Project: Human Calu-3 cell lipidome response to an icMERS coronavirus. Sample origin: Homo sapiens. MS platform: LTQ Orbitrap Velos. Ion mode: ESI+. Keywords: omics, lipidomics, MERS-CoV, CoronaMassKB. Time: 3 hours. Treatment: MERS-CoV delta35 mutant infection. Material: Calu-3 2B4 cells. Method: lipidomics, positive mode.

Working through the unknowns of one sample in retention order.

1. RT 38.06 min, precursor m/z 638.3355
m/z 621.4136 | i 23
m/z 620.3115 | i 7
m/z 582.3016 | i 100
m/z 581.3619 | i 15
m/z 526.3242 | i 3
Ion formula C33H54NO7P2+; adduct and structure open. This ion alone may not settle the call. Some main peaks are unassigned, so the spectrum may be mixed.

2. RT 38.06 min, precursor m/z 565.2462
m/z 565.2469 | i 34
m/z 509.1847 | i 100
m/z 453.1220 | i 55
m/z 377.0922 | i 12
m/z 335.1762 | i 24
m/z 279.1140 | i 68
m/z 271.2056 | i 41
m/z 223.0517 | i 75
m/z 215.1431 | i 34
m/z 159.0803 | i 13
Best ion formula, uncertain: C29H43O7P2+. Confidence 0.58.
Peak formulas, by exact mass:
- 159.0803: C11H11O+
- 215.1431: C15H19O+
- 223.0517: C11H12O3P+
- 271.2056: C19H27O+
- 279.1140: C15H20O3P+
- 335.1762: C19H28O3P+
- 377.0922: C15H23O7P2+ (C14H20 lost)
- 453.1220: C21H27O7P2+ (C8H16 lost)
- 509.1847: C25H35O7P2+ (C4H8 lost)
- 565.2469: C29H43O7P2+ precursor

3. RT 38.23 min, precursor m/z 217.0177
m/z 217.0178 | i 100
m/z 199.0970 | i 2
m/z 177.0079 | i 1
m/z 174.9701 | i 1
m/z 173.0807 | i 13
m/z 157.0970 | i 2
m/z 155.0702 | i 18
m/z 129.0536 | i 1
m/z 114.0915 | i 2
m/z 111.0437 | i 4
By mass alone: 111.0437 C6H7O2+. No formula scored well. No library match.

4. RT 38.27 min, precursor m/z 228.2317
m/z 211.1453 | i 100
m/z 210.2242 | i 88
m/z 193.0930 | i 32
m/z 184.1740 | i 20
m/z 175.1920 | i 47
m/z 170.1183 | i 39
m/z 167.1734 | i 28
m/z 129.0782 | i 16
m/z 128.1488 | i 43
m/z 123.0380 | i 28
Best ion formula, uncertain: C14H30NO+. A better scan would help confirm this. Some main peaks are unassigned, so the spectrum may be mixed.

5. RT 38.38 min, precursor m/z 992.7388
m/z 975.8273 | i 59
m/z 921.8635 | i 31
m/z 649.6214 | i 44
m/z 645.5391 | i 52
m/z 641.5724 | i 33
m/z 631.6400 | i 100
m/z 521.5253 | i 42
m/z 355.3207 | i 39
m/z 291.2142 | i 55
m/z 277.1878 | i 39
Best ion formula, uncertain: C57H102NO12+. A better scan would help confirm this.

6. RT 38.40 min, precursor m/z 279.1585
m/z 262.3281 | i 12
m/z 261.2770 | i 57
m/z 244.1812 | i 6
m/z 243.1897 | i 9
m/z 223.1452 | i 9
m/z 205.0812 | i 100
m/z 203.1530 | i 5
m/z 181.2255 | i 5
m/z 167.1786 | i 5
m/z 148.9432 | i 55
Best ion formula, uncertain: C16H23O4+. Some main peaks are unassigned, so the spectrum may be mixed.

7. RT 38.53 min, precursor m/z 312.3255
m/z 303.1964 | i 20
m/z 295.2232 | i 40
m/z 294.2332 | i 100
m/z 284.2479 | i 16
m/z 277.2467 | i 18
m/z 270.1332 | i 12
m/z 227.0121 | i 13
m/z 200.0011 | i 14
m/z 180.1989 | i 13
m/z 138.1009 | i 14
Best ion formula, uncertain: C20H42NO+. A better scan would help confirm this. Some main peaks are unassigned, so the spectrum may be mixed.

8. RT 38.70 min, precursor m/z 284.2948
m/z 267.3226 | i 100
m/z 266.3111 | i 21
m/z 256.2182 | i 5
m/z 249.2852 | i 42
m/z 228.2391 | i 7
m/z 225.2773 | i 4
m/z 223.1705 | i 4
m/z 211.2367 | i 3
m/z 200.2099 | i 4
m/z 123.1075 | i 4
Best ion formula, uncertain: C18H38NO+. A better scan would help confirm this. Some main peaks are unassigned, so the spectrum may be mixed.

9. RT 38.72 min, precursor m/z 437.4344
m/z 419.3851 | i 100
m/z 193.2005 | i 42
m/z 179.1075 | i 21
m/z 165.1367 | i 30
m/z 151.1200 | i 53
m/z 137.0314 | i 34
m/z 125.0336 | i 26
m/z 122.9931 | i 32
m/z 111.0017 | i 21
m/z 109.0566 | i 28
Ion formula C29H57O2+; adduct and structure open. A better scan would help confirm this. Some main peaks are unassigned, so the spectrum may be mixed.

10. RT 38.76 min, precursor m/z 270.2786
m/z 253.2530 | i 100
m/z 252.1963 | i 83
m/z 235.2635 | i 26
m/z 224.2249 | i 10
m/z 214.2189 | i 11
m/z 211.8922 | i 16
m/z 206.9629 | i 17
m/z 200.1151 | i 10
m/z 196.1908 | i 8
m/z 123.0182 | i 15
Best ion formula, uncertain: C17H36NO+. Some main peaks are unassigned, so the spectrum may be mixed.

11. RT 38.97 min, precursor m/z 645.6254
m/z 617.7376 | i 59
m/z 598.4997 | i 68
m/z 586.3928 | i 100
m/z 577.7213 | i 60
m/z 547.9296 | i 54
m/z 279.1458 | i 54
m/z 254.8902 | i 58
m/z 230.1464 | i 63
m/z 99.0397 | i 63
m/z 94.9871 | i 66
Best ion formula, uncertain: C40H82N2NaO2+. This ion alone may not settle the call.

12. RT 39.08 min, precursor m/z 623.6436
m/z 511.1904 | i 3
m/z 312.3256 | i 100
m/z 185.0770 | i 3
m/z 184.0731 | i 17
Best ion formula, uncertain: C40H83N2O2+. A better scan would help confirm this. Confidence 0.69.
Peak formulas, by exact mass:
- 312.3256: C20H42NO+

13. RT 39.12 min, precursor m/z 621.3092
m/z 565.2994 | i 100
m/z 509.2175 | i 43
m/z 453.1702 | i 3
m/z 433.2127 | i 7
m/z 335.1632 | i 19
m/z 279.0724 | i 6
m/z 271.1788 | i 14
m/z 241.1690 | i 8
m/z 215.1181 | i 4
Ion formula C33H51O7P2+; adduct and structure open. A better scan would help confirm this. Some main peaks are unassigned, so the spectrum may be mixed.

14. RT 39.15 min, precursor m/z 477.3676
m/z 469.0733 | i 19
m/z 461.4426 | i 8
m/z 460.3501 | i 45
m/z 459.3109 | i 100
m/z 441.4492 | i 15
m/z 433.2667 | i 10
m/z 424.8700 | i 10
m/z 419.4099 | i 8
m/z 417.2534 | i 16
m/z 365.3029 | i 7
Best ion formula, uncertain: C28H49N2O4+. A better scan would help confirm this. Some main peaks are unassigned, so the spectrum may be mixed.

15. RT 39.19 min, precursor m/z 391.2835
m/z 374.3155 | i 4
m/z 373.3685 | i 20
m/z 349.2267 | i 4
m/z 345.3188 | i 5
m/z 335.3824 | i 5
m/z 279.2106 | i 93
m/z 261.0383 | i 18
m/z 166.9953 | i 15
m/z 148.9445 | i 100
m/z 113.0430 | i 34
Best ion formula, uncertain: C24H39O4+. Some main peaks are unassigned, so the spectrum may be mixed.
